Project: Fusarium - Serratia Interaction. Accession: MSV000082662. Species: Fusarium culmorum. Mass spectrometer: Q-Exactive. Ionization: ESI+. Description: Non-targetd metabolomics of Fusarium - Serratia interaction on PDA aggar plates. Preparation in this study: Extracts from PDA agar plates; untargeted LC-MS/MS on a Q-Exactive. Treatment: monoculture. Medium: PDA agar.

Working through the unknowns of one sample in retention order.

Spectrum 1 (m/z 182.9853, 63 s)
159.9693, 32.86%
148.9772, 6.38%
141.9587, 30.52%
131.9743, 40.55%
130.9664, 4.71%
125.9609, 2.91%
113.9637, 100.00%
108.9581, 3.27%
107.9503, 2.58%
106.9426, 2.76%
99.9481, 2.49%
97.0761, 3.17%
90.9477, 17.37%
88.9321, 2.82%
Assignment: Likely inorganic or metal-containing ion. Estimated probability 0.80.

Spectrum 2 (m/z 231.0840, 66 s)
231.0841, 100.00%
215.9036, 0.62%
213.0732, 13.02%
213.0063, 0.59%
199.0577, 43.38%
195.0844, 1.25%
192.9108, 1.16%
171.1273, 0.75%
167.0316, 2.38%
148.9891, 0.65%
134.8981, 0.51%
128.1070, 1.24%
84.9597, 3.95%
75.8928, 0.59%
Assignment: Composition C8H16NaO6+; not identified further. A better scan would help confirm this. Estimated probability 0.94.
Fragment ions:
  231.0841 = C8H16NaO6+ (precursor)
  213.0732 = C8H14NaO5+
  199.0577 = C7H12NaO5+

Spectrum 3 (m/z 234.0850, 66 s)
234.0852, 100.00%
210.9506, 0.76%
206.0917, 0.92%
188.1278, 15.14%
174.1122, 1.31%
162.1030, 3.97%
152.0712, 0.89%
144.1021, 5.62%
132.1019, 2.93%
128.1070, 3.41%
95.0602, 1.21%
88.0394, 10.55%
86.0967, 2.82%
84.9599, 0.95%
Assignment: Composition C9H13N3NaO3+; not identified further. This ion alone may not settle the call.

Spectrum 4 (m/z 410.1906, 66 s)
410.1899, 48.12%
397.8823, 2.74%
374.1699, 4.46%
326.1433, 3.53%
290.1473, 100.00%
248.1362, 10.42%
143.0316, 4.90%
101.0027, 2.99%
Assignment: Ion C17H29N3NaO7+, likely [M+Na]+ of C17H29N3O7; structure open. This ion alone may not settle the call. Estimated probability 0.75.
Fragment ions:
  410.1899 = C17H29N3NaO7+ (precursor)
  290.1473 = C13H21N3NaO3+
  248.1362 = C11H19N3NaO2+
  143.0316 = C4H8NaO4+

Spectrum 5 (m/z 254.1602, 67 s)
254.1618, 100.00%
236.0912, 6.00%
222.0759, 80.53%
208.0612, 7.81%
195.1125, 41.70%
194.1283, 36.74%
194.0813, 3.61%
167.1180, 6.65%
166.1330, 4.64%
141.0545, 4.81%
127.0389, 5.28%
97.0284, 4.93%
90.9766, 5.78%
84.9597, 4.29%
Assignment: Ion formula probably C11H20N5O2+. A better scan would help confirm this.

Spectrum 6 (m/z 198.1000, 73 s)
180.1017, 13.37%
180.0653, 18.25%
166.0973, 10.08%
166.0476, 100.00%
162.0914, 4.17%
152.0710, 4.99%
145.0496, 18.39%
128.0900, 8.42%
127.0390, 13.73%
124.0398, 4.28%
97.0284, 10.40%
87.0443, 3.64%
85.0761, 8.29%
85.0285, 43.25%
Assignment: By mass alone: 127.0390 C6H7O3+, 85.0761 C4H9N2+.

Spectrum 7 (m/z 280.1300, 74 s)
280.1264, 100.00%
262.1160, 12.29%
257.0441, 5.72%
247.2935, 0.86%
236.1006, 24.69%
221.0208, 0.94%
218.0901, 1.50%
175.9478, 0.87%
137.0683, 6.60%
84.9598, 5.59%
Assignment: Ion formula probably C11H19N3NaO4+. Estimated probability 0.77.
Fragment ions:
  280.1264 = C11H19N3NaO4+ (precursor)
  262.1160 = C11H17N3NaO3+
  236.1006 = C9H15N3NaO3+
  218.0901 = C9H13N3NaO2+
  137.0683 = C5H10N2NaO+

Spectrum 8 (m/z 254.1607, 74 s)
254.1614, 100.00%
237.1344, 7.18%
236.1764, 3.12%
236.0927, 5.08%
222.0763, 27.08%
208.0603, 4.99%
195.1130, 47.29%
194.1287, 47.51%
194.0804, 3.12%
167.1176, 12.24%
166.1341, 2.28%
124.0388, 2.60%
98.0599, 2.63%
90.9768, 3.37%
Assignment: Ion C11H20N5O2+, likely [M+H]+ of C11H19N5O2; structure open. A better scan would help confirm this. Estimated probability 0.78.
Chance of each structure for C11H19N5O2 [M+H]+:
  Verpacamide A, NC(N)=NCCCC1NC(=O)C2CCCN2C1=O: 0.42
  none of these: 0.58
Fragment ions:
  254.1614 = C11H20N5O2+ (precursor)
  237.1344 = C11H17N4O2+
  195.1130 = C10H15N2O2+
  194.1287 = C10H16N3O+
  167.1176 = C9H15N2O+
  166.1341 = C9H16N3+
  124.0388 = C6H6NO2+
  98.0599 = C5H8NO+

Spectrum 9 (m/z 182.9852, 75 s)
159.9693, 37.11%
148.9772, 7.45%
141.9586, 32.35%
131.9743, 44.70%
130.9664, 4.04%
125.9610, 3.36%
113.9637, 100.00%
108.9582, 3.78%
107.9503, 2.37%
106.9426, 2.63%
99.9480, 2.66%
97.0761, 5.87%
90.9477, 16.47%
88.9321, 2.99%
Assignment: Likely inorganic or metal-containing ion. Estimated probability 0.80.

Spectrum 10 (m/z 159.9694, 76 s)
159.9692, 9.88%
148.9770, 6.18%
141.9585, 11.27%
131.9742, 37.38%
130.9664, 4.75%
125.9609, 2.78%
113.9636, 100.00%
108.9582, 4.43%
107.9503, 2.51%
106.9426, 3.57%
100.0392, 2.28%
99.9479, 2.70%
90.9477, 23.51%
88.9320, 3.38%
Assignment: Likely inorganic or metal-containing ion. Estimated probability 0.80.

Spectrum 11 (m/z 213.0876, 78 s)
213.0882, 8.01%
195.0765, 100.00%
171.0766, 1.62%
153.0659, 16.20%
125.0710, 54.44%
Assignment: [M+H]+ of C9H12N2O4; a weak lead is O=C(O)CC1NC(=O)C2CCCN2C1=O or something close to it. Likely class: Carboxylic acids and derivatives. Estimated probability 0.57.
Chance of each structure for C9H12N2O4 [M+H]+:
  O=C(O)CC1NC(=O)C2CCCN2C1=O: 0.57
  none of these: 0.43
Fragment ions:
  213.0882 = C9H13N2O4+ (precursor)
  195.0765 = C9H11N2O3+
  153.0659 = C7H9N2O2+
  125.0710 = C6H9N2O+

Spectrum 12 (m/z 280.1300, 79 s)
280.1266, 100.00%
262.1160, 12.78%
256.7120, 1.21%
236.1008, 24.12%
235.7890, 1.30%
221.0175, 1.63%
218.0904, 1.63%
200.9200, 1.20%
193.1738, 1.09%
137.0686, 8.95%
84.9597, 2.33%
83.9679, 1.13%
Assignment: Ion formula probably C11H19N3NaO4+. Estimated probability 0.77.
Fragment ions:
  280.1266 = C11H19N3NaO4+ (precursor)
  262.1160 = C11H17N3NaO3+
  236.1008 = C9H15N3NaO3+
  218.0904 = C9H13N3NaO2+
  137.0686 = C5H10N2NaO+

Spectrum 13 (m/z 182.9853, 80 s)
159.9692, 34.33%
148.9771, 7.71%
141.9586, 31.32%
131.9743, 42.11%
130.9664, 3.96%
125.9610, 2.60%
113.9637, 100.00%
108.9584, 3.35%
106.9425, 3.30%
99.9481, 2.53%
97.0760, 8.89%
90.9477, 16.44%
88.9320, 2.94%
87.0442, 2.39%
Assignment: Likely inorganic or metal-containing ion. Estimated probability 0.80.

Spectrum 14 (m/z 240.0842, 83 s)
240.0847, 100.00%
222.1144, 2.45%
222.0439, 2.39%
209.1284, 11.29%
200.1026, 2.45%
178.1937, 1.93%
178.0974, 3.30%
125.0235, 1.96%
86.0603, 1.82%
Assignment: By mass alone: 86.0603 C4H8NO+.

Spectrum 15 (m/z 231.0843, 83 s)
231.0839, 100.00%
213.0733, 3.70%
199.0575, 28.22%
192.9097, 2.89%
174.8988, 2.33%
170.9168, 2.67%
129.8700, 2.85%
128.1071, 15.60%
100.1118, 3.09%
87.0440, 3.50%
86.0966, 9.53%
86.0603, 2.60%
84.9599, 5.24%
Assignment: Neutral losses: H2O to 213.0733, CH4O to 199.0575. By mass alone: 87.0440 C4H7O2+, 86.0603 C4H8NO+.

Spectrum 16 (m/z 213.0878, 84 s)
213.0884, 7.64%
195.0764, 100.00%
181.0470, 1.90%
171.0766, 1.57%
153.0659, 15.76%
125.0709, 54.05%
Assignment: [M+H]+ of C9H12N2O4; a weak lead is O=C(O)CC1NC(=O)C2CCCN2C1=O or something close to it. Estimated probability 0.57.
Chance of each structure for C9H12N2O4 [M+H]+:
  O=C(O)CC1NC(=O)C2CCCN2C1=O: 0.57
  none of these: 0.43
Fragment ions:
  213.0884 = C9H13N2O4+ (precursor)
  195.0764 = C9H11N2O3+
  153.0659 = C7H9N2O2+
  125.0709 = C6H9N2O+

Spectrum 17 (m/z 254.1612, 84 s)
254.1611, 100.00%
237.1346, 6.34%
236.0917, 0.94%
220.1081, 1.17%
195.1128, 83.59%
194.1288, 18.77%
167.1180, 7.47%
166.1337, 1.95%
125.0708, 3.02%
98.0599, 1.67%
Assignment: [M+H]+ of C11H19N5O2; a weak lead is Verpacamide A, NC(N)=NCCCC1NC(=O)C2CCCN2C1=O or something close to it. Likely class: Carboxylic acids and derivatives. Estimated probability 0.60.
Chance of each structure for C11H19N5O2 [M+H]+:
  Verpacamide A, NC(N)=NCCCC1NC(=O)C2CCCN2C1=O: 0.60
  none of these: 0.40
Fragment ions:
  254.1611 = C11H20N5O2+ (precursor)
  237.1346 = C11H17N4O2+
  195.1128 = C10H15N2O2+
  194.1288 = C10H16N3O+
  167.1180 = C9H15N2O+

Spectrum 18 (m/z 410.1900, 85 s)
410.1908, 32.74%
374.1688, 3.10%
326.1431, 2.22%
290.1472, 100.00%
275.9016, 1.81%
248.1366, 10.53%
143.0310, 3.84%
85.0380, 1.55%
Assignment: Ion C17H29N3NaO7+, likely [M+Na]+ of C17H29N3O7; structure open. This ion alone may not settle the call. Estimated probability 0.81.
Fragment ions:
  410.1908 = C17H29N3NaO7+ (precursor)
  290.1472 = C13H21N3NaO3+
  248.1366 = C11H19N3NaO2+

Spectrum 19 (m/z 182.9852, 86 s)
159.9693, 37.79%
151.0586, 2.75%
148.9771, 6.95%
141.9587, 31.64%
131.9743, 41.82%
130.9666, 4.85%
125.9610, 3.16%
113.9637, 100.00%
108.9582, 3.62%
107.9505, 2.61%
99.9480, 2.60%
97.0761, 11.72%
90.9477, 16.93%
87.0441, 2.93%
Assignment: Likely inorganic or metal-containing ion. Estimated probability 0.80.

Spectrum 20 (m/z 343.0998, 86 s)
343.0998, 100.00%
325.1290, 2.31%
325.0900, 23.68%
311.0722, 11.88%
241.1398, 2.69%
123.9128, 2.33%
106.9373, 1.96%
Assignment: Ion formula probably C13H20NaO9+. A better scan would help confirm this. Estimated probability 0.86.
Chance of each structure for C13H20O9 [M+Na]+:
  COC1OC(COC(C)=O)C(O)C(OC(C)=O)C1OC(C)=O: 0.26
  none of these: 0.74
Fragment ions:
  343.0998 = C13H20NaO9+ (precursor)
  325.0900 = C13H18NaO8+

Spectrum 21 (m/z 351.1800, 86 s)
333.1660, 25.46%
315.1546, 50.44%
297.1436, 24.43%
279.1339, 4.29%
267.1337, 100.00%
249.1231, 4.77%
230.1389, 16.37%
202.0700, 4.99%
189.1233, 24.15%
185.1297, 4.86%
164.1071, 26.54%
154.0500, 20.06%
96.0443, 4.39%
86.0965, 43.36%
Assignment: By mass alone: 164.1071 C10H14NO+, 86.0965 C5H12N+. Possible markers: 86.0965 (leucine or isoleucine immonium).

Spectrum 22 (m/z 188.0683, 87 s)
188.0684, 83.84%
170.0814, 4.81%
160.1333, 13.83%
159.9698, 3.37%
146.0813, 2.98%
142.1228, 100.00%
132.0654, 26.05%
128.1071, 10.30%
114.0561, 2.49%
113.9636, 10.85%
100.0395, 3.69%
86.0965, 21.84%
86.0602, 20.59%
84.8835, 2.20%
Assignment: By mass alone: 132.0654 C5H10NO3+, 86.0602 C4H8NO+.

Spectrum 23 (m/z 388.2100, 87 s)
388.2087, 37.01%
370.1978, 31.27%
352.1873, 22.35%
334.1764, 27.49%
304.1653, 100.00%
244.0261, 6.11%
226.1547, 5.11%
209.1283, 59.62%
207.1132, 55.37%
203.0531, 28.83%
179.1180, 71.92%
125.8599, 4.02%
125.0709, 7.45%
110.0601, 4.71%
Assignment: Ion C17H30N3O7+, likely [M+H]+ of C17H29N3O7; structure open. Estimated probability 0.83.
Chance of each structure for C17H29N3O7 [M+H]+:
  O=C(CNCCCCC1NC(=O)C2CCCN2C1=O)C(O)C(O)C(O)CO (in silico): 0.20
  none of these: 0.80
Fragment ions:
  388.2087 = C17H30N3O7+ (precursor)
  370.1978 = C17H28N3O6+
  352.1873 = C17H26N3O5+
  334.1764 = C17H24N3O4+
  304.1653 = C16H22N3O3+
  226.1547 = C11H20N3O2+
  209.1283 = C11H17N2O2+
  207.1132 = C11H15N2O2+
  203.0531 = C6H9N3O5+•
  179.1180 = C10H15N2O+
  125.0709 = C6H9N2O+
  110.0601 = C6H8NO+

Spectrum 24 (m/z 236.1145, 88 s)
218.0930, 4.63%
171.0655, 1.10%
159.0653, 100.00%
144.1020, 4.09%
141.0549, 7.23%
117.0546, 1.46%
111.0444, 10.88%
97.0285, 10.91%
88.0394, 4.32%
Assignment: [M+NH4]+ of C9H14O6, probably triacetin, CC(=O)OCC(COC(C)=O)OC(C)=O. Estimated probability 0.76.
Chance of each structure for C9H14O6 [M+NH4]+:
  triacetin, CC(=O)OCC(COC(C)=O)OC(C)=O: 0.76
  1,1-diacetyloxypropan-2-yl acetate, CC(=O)OC(C)C(OC(C)=O)OC(C)=O: 0.04
  none of these: 0.20
Fragment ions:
  159.0653 = C7H11O4+
  141.0549 = C7H9O3+
  111.0444 = C6H7O2+
  97.0285 = C5H5O2+

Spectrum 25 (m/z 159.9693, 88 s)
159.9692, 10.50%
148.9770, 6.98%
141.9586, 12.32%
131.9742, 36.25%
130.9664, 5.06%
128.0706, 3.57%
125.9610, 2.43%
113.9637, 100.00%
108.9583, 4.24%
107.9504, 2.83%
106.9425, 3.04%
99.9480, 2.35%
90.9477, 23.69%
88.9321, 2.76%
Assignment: Likely inorganic or metal-containing ion. Estimated probability 0.80.

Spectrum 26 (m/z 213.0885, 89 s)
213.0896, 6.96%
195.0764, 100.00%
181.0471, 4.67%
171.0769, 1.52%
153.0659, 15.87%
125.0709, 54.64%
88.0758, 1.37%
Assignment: [M+H]+ of C9H12N2O4; a weak lead is O=C(O)CC1NC(=O)C2CCCN2C1=O or something close to it. Estimated probability 0.57.
Chance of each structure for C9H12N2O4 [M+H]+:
  O=C(O)CC1NC(=O)C2CCCN2C1=O: 0.57
  none of these: 0.43
Fragment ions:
  213.0896 = C9H13N2O4+ (precursor)
  195.0764 = C9H11N2O3+
  153.0659 = C7H9N2O2+
  125.0709 = C6H9N2O+

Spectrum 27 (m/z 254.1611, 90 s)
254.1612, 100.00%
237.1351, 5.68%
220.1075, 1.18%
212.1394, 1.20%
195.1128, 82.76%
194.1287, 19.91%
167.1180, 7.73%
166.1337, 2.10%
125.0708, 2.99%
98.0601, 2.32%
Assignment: [M+H]+ of C11H19N5O2; a weak lead is Verpacamide A, NC(N)=NCCCC1NC(=O)C2CCCN2C1=O or something close to it. Estimated probability 0.60.
Chance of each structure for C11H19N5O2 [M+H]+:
  Verpacamide A, NC(N)=NCCCC1NC(=O)C2CCCN2C1=O: 0.60
  none of these: 0.40
Fragment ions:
  254.1612 = C11H20N5O2+ (precursor)
  237.1351 = C11H17N4O2+
  195.1128 = C10H15N2O2+
  194.1287 = C10H16N3O+
  167.1180 = C9H15N2O+

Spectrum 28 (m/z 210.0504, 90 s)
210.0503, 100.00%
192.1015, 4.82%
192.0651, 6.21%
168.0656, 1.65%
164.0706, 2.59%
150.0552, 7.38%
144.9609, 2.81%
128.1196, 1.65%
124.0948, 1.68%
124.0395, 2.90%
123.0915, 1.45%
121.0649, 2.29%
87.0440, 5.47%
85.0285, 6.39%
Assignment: By mass alone: 124.0395 C6H6NO2+, 87.0440 C4H7O2+, 85.0285 C4H5O2+.

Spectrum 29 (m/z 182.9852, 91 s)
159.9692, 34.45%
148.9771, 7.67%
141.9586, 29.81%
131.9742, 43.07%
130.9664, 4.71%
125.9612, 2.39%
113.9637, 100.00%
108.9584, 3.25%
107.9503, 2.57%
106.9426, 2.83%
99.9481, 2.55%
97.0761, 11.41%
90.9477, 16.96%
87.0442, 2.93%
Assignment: Likely inorganic or metal-containing ion. Estimated probability 0.80.
